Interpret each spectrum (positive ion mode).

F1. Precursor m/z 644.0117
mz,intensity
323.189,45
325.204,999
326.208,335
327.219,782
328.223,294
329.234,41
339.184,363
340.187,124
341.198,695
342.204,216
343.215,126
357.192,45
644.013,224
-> Likely inorganic or metal-containing ion. This scan alone may not settle the call. Elutes at 0.0 min.

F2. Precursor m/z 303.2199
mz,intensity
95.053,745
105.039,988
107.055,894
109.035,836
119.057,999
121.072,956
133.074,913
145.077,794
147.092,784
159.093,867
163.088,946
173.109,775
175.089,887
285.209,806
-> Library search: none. Formula: undetermined. Losses from the precursor: H2O to 285.209. By mass alone: 147.092 C9H11N2+. Elutes at 0.0 min.

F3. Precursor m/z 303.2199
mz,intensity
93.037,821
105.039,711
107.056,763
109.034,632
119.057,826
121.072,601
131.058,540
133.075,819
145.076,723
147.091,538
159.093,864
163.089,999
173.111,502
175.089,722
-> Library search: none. Formula: undetermined. Elutes at 0.0 min.

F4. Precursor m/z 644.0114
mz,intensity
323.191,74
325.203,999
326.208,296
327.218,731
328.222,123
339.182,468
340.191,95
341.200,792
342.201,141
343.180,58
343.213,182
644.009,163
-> Likely inorganic or metal-containing ion. This scan alone may not settle the call. Elutes at 0.0 min.

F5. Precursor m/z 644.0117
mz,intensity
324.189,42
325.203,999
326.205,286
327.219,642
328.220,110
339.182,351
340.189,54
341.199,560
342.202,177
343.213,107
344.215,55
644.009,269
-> Likely inorganic or metal-containing ion. This scan alone may not settle the call. Elutes at 0.1 min.

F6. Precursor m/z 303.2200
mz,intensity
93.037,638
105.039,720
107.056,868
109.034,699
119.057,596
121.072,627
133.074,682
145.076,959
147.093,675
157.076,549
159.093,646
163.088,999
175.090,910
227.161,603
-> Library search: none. Formula: undetermined. Elutes at 0.1 min.

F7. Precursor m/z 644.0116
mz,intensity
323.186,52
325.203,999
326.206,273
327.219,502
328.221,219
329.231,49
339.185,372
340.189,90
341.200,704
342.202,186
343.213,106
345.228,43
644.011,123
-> Likely inorganic or metal-containing ion. This scan alone may not settle the call. Elutes at 0.1 min.

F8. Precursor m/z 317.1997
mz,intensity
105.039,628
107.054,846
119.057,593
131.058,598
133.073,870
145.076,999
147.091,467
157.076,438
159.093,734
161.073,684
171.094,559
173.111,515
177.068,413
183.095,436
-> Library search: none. Formula: undetermined. By mass alone: 147.091 C9H11N2+. Elutes at 0.2 min.

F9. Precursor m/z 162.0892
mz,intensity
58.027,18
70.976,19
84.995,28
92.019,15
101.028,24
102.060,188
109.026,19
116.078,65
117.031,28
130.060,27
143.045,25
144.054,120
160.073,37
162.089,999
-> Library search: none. Formula: undetermined. Losses from the precursor: C2H7N to 117.031. Elutes at 0.3 min.

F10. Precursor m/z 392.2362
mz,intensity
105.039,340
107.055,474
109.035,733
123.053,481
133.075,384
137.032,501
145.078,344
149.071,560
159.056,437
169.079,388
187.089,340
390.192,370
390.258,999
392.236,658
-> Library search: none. Formula: undetermined. By mass alone: 149.071 C8H9N2O+. Elutes at 0.5 min.

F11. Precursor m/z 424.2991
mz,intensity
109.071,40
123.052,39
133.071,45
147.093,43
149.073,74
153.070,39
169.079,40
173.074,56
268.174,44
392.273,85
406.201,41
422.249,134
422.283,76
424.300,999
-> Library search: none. Formula: undetermined. Losses from the precursor: CH4O to 392.273. Elutes at 0.5 min.

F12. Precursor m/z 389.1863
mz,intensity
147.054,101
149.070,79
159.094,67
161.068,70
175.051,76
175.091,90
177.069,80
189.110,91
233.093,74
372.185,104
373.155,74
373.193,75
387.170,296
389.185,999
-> Best ion formula, uncertain: C24H25N2O3+. Possibly formed in the source. Elutes at 0.5 min.

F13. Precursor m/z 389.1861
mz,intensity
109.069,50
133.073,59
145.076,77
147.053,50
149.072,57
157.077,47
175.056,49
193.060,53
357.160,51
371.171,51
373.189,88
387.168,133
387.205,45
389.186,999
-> Best ion formula, uncertain: C24H25N2O3+. Possibly formed in the source. Elutes at 0.5 min.

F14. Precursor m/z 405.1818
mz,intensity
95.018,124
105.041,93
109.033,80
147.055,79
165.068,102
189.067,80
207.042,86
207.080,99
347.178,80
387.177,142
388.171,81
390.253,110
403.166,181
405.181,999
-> Best ion formula, uncertain: C24H25N2O4+. This scan alone may not settle the call. Elutes at 0.6 min.

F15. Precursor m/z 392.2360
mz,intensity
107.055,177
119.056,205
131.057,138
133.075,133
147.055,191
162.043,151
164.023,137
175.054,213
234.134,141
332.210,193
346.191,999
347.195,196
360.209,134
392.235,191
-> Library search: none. Formula: undetermined. Losses from the precursor: CH4O to 360.209. Elutes at 0.6 min.

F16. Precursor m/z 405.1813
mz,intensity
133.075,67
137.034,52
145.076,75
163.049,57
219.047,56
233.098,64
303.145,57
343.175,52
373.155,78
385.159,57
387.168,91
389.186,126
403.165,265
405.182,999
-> Best ion formula, uncertain: C24H25N2O4+. This scan alone may not settle the call. Elutes at 0.6 min.

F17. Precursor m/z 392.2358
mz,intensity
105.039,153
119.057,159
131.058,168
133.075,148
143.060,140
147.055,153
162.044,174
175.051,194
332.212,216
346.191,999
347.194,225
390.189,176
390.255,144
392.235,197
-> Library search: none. Formula: undetermined. By mass alone: 147.055 C8H7N2O+, 143.060 C9H7N2+. Elutes at 0.6 min.

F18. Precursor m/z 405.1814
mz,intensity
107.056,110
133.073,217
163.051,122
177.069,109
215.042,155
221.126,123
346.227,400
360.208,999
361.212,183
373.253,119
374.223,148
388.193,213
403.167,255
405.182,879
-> Best ion formula, uncertain: C24H25N2O4+. This scan alone may not settle the call. Much of the strong signal is not assigned to this ion. Elutes at 0.6 min.

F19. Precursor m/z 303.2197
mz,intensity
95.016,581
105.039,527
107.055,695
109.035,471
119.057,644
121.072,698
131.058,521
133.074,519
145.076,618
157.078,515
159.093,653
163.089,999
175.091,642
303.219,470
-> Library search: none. Formula: undetermined. Elutes at 0.7 min.

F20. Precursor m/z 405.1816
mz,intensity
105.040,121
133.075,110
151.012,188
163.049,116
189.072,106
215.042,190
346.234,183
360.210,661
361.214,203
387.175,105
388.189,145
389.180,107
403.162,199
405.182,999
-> Best ion formula, uncertain: C24H25N2O4+. This scan alone may not settle the call. Much of the strong signal is not assigned to this ion. Elutes at 0.7 min.

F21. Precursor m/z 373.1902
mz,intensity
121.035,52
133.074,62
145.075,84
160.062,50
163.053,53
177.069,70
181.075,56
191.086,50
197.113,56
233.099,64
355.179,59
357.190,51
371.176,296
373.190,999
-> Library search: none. Formula: undetermined. Losses from the precursor: H2O to 355.179. By mass alone: 160.062 C7H6N5+. Elutes at 0.7 min.

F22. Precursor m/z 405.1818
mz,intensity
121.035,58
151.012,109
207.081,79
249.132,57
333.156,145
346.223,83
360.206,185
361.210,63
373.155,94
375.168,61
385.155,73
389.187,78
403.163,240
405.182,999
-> Best ion formula, uncertain: C24H25N2O4+. This scan alone may not settle the call. Elutes at 0.7 min.

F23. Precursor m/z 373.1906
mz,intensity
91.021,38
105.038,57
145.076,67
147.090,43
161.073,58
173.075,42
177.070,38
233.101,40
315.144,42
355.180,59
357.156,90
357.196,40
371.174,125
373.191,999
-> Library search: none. Formula: undetermined. Losses from the precursor: H2O to 355.180. Elutes at 0.7 min.

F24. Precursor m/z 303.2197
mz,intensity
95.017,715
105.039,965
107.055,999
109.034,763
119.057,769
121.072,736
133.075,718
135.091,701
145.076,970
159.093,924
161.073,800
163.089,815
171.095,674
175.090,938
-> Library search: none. Formula: undetermined. Elutes at 0.7 min.

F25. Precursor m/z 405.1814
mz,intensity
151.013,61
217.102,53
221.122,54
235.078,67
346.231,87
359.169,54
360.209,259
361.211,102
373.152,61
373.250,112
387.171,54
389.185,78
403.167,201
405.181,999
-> Best ion formula, uncertain: C24H25N2O4+. This scan alone may not settle the call. Elutes at 0.7 min.

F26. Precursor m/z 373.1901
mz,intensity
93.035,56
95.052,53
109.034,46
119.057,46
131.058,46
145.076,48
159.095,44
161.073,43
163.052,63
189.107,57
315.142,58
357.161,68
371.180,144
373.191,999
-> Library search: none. Formula: undetermined. Elutes at 0.7 min.

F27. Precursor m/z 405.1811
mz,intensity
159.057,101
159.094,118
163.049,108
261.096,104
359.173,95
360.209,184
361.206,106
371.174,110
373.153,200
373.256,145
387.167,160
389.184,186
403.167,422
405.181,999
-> Best ion formula, uncertain: C24H25N2O4+. This scan alone may not settle the call. Elutes at 0.7 min.

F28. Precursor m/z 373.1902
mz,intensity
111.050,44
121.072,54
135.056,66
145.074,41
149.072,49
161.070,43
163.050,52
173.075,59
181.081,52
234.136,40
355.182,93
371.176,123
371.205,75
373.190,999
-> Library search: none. Formula: undetermined. By mass alone: 163.050 C8H7N2O2+, 161.070 C9H9N2O+. Elutes at 0.7 min.

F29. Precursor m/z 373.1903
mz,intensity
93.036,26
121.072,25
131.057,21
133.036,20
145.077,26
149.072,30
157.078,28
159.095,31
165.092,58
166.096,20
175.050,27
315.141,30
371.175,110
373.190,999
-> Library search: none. Formula: undetermined. Elutes at 0.8 min.

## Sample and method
Organism: Lobophytum sp.
Acquired on: maXis
Sample metadata: material: soft coral extract
Project: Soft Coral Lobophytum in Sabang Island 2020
